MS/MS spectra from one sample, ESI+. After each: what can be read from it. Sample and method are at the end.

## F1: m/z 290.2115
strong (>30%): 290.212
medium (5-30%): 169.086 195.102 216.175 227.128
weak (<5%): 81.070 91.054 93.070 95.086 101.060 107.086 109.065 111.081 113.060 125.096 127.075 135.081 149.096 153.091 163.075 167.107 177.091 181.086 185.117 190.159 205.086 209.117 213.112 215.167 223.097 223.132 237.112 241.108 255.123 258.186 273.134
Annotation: Ion formula probably C18H28NO2+. tR 311 s.

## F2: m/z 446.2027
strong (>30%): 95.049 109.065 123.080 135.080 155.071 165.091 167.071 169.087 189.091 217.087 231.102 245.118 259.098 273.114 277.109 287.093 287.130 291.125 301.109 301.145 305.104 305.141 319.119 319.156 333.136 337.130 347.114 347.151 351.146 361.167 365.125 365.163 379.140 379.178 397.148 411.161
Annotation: Ion formula probably C20H32NO10+. Another ion of the same compound would help confirm this. tR 426 s.

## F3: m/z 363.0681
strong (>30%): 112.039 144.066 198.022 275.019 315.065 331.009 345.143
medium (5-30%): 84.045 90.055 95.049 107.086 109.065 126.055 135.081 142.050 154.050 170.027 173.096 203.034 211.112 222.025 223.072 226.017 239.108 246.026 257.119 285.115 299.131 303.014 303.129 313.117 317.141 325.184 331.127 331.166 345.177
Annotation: C13H19N2O6S2+; most likely C13H18N2O6S2 as [M+H]+. No structure assigned. (p = 0.82). tR 308 s.
Peak assignments: 84.045 = C4H6NO+; 90.055 = C3H8NO2+; 95.049 = C6H7O+; 107.086 = C8H11+; 109.065 = C7H9O+; 112.039 = C5H6NO2+; 126.055 = C6H8NO2+; 135.081 = C9H11O+; 142.050 = C6H8NO3+; 144.066 = C6H10NO3+; 154.050 = C7H8NO3+; 170.027 = C7H8NO2S+ (C6H11NO4S lost); 173.096 = C12H13O+ (CH6N2O5S2 lost); 198.022 = C8H8NO3S+ (C5H11NO3S lost); 222.025 = C7H12NO3S2+ (C6H7NO3 lost); 223.072 = C10H11N2O4+ (C3H8O2S2 lost); 226.017 = C9H8NO4S+ (C4H11NO2S lost); 246.026 = C9H12NO3S2+ (C4H7NO3 lost); 315.065 = C12H15N2O6S+ (CH4S lost)

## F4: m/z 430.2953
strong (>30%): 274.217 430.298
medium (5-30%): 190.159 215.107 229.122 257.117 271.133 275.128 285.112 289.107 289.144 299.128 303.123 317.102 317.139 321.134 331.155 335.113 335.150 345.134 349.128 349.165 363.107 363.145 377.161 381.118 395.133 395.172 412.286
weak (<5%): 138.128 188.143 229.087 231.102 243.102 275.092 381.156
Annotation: Ion formula probably C26H40NO4+. tR 351 s.

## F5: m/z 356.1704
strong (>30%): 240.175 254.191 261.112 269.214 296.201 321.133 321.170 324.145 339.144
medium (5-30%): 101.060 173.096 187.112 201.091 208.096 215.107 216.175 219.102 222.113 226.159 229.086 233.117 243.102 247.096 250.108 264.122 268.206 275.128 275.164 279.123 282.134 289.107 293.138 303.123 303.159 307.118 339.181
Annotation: The ion is C17H26NO7+. (p = 0.99). tR 388 s.
Peak assignments: 101.060 = C5H9O2+; 173.096 = C12H13O+ (C5H13NO6 lost); 187.112 = C13H15O+ (C4H11NO6 lost); 208.096 = C11H14NO3+ (C6H12O4 lost); 215.107 = C14H15O2+ (C3H11NO5 lost); 216.175 = C15H22N+ (C2H4O7 lost); 219.102 = C13H15O3+ (C4H11NO4 lost); 222.113 = C12H16NO3+ (C5H10O4 lost); 226.159 = C16H20N+ (CH6O7 lost); 229.086 = C14H13O3+ (C3H13NO4 lost); 233.117 = C14H17O3+ (C3H9NO4 lost); 243.102 = C15H15O3+ (C2H11NO4 lost); 247.096 = C14H15O4+ (C3H11NO3 lost); 250.108 = C13H16NO4+ (C4H10O3 lost); 261.112 = C15H17O4+ (C2H9NO3 lost); 264.122 = C14H18NO4+ (C3H8O3 lost); 275.128 = C16H19O4+ (CH7NO3 lost); 279.123 = C15H19O5+ (C2H7NO2 lost); 282.134 = C14H20NO5+ (C3H6O2 lost); 289.107 = C16H17O5+ (CH9NO2 lost); 293.138 = C16H21O5+ (CH5NO2 lost); 303.123 = C17H19O5+ (2 H2O + NH3 lost); 307.118 = C16H19O6+ (CH7NO lost); 321.133 = C17H21O6+ (H2O + NH3 lost); 324.145 = C16H22NO6+ (CH4O lost); 339.144 = C17H23O7+ (NH3 lost)

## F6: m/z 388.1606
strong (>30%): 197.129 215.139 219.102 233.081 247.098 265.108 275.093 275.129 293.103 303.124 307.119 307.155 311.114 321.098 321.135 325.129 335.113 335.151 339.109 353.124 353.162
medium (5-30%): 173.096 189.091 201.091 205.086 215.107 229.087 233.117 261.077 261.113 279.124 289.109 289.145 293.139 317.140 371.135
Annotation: C17H26NO9+; most likely C17H22O9 as [M+NH4]+. No structure assigned. tR 315 s.

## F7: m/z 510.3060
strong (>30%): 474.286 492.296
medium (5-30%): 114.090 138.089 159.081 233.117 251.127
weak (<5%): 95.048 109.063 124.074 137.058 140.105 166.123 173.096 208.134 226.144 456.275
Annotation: C27H44NO8+; most likely C27H43NO8 as [M+H]+. No structure assigned. (p = 0.78). tR 335 s.
Peak assignments: 159.081 = C11H11O+; 173.096 = C12H13O+; 233.117 = C14H17O3+; 251.127 = C14H19O4+; 474.286 = C27H40NO6+ (2 H2O lost); 492.296 = C27H42NO7+ (H2O lost)

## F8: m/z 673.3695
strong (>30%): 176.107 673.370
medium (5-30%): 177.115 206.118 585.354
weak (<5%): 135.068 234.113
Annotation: Tentative formulas, best first: C36H53N2O10+ 0.33. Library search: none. tR 405 s.

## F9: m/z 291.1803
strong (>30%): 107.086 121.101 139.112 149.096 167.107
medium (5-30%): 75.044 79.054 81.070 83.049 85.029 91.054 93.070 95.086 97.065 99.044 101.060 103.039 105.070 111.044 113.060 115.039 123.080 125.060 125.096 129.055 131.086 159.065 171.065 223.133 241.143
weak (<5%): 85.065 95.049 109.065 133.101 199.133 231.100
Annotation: C14H27O6+; most likely C14H26O6 as [M+H]+. No structure assigned. (p = 0.88). tR 347 s.
Peak assignments: 75.044 = C3H7O2+; 79.054 = C6H7+; 81.070 = C6H9+; 83.049 = C5H7O+; 85.029 = C4H5O2+; 85.065 = C5H9O+; 91.054 = C7H7+; 93.070 = C7H9+ (C7H18O6 lost); 95.086 = C7H11+ (C7H16O6 lost); 97.065 = C6H9O+ (C8H18O5 lost); 99.044 = C5H7O2+ (C9H20O4 lost); 101.060 = C5H9O2+ (C9H18O4 lost); 103.039 = C4H7O3+ (C10H20O3 lost); 105.070 = C8H9+ (C6H18O6 lost); 107.086 = C8H11+ (C6H16O6 lost); 109.065 = C7H9O+ (C7H18O5 lost); 111.044 = C6H7O2+ (C8H20O4 lost); 113.060 = C6H9O2+ (C8H18O4 lost); 115.039 = C5H7O3+ (C9H20O3 lost); 121.101 = C9H13+ (C5H14O6 lost); 123.080 = C8H11O+ (C6H16O5 lost); 125.060 = C7H9O2+ (C7H18O4 lost); 125.096 = C8H13O+ (C6H14O5 lost); 129.055 = C6H9O3+ (C8H18O3 lost); 131.086 = C10H11+ (C4H16O6 lost); 139.112 = C9H15O+ (C5H12O5 lost); 149.096 = C10H13O+ (C4H14O5 lost); 159.065 = C7H11O4+ (C7H16O2 lost); 199.133 = C11H19O3+ (C3H8O3 lost); 223.133 = C13H19O3+ (CH8O3 lost); 241.143 = C13H21O4+ (CH6O2 lost)

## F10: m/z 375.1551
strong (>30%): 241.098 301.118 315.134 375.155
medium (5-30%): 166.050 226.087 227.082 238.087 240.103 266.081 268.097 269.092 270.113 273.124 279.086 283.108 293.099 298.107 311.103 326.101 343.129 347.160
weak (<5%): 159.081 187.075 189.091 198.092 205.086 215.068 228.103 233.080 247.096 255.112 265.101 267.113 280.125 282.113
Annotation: C19H23N2O6+; most likely C19H22N2O6 as [M+H]+. No structure assigned. (p = 0.86). tR 379 s.
Peak assignments: 159.081 = C11H11O+; 166.050 = C8H8NO3+; 187.075 = C12H11O2+ (C7H12N2O4 lost); 189.091 = C12H13O2+ (C7H10N2O4 lost); 198.092 = C13H12NO+ (C6H11NO5 lost); 205.086 = C12H13O3+ (C7H10N2O3 lost); 226.087 = C14H12NO2+ (C5H11NO4 lost); 227.082 = C13H11N2O2+ (C6H12O4 lost); 233.080 = C13H13O4+ (C6H10N2O2 lost); 238.087 = C15H12NO2+ (C4H11NO4 lost); 240.103 = C15H14NO2+ (C4H9NO4 lost); 241.098 = C14H13N2O2+ (C5H10O4 lost); 247.096 = C14H15O4+ (C5H8N2O2 lost); 255.112 = C15H15N2O2+ (C4H8O4 lost); 266.081 = C16H12NO3+ (C3H11NO3 lost); 267.113 = C16H15N2O2+ (C3H8O4 lost); 268.097 = C16H14NO3+ (C3H9NO3 lost); 269.092 = C15H13N2O3+ (C4H10O3 lost); 270.113 = C16H16NO3+ (C3H7NO3 lost); 273.124 = C15H17N2O3+ (C4H6O3 lost); 279.086 = C14H15O6+ (C5H8N2 lost); 282.113 = C17H16NO3+ (C2H7NO3 lost); 283.108 = C16H15N2O3+ (C3H8O3 lost); 298.107 = C17H16NO4+ (C2H7NO2 lost); 301.118 = C16H17N2O4+ (C3H6O2 lost); 311.103 = C17H15N2O4+ (C2H8O2 lost); 315.134 = C17H19N2O4+ (C2H4O2 lost); 343.129 = C18H19N2O5+ (CH4O lost); 347.160 = C18H23N2O5+ (CO lost); 375.155 = C19H23N2O6+ precursor

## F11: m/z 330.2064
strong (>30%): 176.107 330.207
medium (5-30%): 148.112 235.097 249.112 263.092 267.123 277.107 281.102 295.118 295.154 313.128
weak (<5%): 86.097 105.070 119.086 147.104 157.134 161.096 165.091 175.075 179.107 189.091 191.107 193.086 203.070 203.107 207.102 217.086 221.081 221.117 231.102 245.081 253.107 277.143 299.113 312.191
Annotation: Fragments with one fitting formula: 148.112 C10H14N+. Tentative formulas, best first: C20H28NO3+ 0.20. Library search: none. tR 309 s.

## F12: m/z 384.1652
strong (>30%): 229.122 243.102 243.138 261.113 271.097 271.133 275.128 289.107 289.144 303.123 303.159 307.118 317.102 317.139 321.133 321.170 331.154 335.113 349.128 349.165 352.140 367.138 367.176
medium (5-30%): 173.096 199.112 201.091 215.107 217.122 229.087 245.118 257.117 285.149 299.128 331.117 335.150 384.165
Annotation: The ion is C18H26NO8+. (p = 0.99). tR 360 s.
Peak assignments: 173.096 = C12H13O+; 199.112 = C14H15O+ (C4H11NO7 lost); 201.091 = C13H13O2+ (C5H13NO6 lost); 215.107 = C14H15O2+ (C4H11NO6 lost); 217.122 = C14H17O2+ (C4H9NO6 lost); 229.122 = C15H17O2+ (C3H9NO6 lost); 243.102 = C15H15O3+ (C3H11NO5 lost); 243.138 = C16H19O2+ (C2H7NO6 lost); 245.118 = C15H17O3+ (C3H9NO5 lost); 257.117 = C16H17O3+ (C2H9NO5 lost); 261.113 = C15H17O4+ (C3H9NO4 lost); 271.097 = C16H15O4+ (C2H11NO4 lost); 271.133 = C17H19O3+ (CH7NO5 lost); 275.128 = C16H19O4+ (C2H7NO4 lost); 289.107 = C16H17O5+ (C2H9NO3 lost); 289.144 = C17H21O4+ (CH5NO4 lost); 303.123 = C17H19O5+ (CH7NO3 lost); 307.118 = C16H19O6+ (C2H7NO2 lost); 317.102 = C17H17O6+ (CH9NO2 lost); 321.133 = C17H21O6+ (CH5NO2 lost); 331.117 = C18H19O6+ (2 H2O + NH3 lost); 335.113 = C17H19O7+ (CH7NO lost); 349.128 = C18H21O7+ (H2O + NH3 lost); 352.140 = C17H22NO7+ (CH4O lost); 367.138 = C18H23O8+ (NH3 lost); 384.165 = C18H26NO8+ precursor

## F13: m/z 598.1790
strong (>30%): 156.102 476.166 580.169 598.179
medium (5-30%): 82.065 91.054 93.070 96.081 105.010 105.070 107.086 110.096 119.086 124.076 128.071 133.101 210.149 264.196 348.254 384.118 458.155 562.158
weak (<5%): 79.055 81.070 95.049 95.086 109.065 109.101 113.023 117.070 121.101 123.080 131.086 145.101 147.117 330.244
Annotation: Mass differences fit H2O to 580.169, 2 H2O to 562.158. Fragments with one fitting formula: 156.102 C8H14NO2+, 147.117 C11H15+, 145.101 C11H13+, 133.101 C10H13+, 131.086 C10H11+, 128.071 C6H10NO2+, 124.076 C7H10NO+, 123.080 C8H11O+, 121.101 C9H13+, 119.086 C9H11+, 117.070 C9H9+, 113.023 C5H5O3+, 110.096 C7H12N+, 109.101 C8H13+, 109.065 C7H9O+, 107.086 C8H11+, 105.070 C8H9+, 96.081 C6H10N+, 95.086 C7H11+, 95.049 C6H7O+, 93.070 C7H9+, 91.054 C7H7+, 82.065 C5H8N+, 81.070 C6H9+, 79.055 C6H7+. No confident formula. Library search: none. tR 438 s.

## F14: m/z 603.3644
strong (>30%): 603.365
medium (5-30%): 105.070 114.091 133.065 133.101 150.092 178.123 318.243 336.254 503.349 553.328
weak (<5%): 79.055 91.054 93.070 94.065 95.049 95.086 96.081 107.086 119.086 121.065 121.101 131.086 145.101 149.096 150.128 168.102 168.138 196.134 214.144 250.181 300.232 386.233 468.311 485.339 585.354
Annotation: Ion formula probably C33H51N2O8+. (p = 0.85). tR 425 s.
Peak assignments: 79.055 = C6H7+; 91.054 = C7H7+; 93.070 = C7H9+; 94.065 = C6H8N+; 95.049 = C6H7O+; 95.086 = C7H11+; 96.081 = C6H10N+; 105.070 = C8H9+; 107.086 = C8H11+; 114.091 = C6H12NO+; 119.086 = C9H11+; 121.065 = C8H9O+; 121.101 = C9H13+; 131.086 = C10H11+; 133.065 = C9H9O+; 133.101 = C10H13+; 145.101 = C11H13+; 149.096 = C10H13O+; 150.092 = C9H12NO+; 150.128 = C10H16N+; 168.102 = C9H14NO2+; 168.138 = C10H18NO+; 178.123 = C11H16NO+; 196.134 = C11H18NO2+; 214.144 = C11H20NO3+; 250.181 = C15H24NO2+; 300.232 = C20H30NO+; 318.243 = C20H32NO2+; 336.254 = C20H34NO3+; 386.233 = C23H32NO4+; 468.311 = C29H42NO4+ (C4H9NO4 lost); 485.339 = C29H45N2O4+ (C4H6O4 lost); 503.349 = C29H47N2O5+ (C4H4O3 lost); 553.328 = C32H45N2O6+ (CH6O2 lost); 585.354 = C33H49N2O7+ (H2O lost); 603.365 = C33H51N2O8+ precursor

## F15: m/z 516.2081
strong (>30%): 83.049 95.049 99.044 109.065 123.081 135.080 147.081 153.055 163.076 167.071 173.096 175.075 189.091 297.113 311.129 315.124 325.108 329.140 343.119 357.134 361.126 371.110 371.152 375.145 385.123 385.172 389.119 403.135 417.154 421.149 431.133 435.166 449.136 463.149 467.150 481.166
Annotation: The ion is C23H34NO12+. (p = 1.00). tR 359 s.
Peak assignments: 83.049 = C5H7O+; 95.049 = C6H7O+; 99.044 = C5H7O2+; 109.065 = C7H9O+; 123.081 = C8H11O+; 135.080 = C9H11O+; 147.081 = C10H11O+; 153.055 = C8H9O3+; 163.076 = C10H11O2+; 167.071 = C9H11O3+; 173.096 = C12H13O+; 175.075 = C11H11O2+; 189.091 = C12H13O2+; 357.134 = C20H21O6+ (C3H13NO6 lost); 375.145 = C20H23O7+ (C3H11NO5 lost); 417.154 = C22H25O8+ (CH9NO4 lost); 421.149 = C21H25O9+ (C2H9NO3 lost); 431.133 = C22H23O9+ (CH11NO3 lost); 435.166 = C22H27O9+ (CH7NO3 lost)

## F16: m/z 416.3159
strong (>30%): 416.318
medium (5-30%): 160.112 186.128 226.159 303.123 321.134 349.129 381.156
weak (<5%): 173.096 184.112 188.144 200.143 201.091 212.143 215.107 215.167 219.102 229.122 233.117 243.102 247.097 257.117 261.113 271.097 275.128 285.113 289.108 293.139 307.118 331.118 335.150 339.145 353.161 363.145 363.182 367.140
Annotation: Ion formula probably C26H42NO3+. tR 368 s.

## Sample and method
Mass spectrometer: Q Exactive
Preparation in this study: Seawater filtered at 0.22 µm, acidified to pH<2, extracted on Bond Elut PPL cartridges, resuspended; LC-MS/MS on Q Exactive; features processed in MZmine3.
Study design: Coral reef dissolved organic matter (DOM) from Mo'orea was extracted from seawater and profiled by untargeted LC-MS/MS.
Method: Q Exactive LC-MS/MS, PPL extract
Run type: standard
Data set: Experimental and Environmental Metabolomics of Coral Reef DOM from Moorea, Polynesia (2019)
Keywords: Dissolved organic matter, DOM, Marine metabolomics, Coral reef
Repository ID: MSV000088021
